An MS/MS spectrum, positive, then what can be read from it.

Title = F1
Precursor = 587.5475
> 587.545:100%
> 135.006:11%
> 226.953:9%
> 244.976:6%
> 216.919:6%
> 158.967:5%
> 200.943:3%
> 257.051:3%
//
Reads as inorganic or metal-containing ion. This scan alone may not settle the call. (p = 0.78). RT = 10.5 min

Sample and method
Source given for the study: animalia
Mass spectrometer: maXis
Preparation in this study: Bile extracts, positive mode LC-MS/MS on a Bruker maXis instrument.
Method: positive mode LC-MS/MS, maXis
Material: bile
Dataset: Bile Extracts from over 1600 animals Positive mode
Keywords: Bile Acids, Animals, Bile Salts
MassIVE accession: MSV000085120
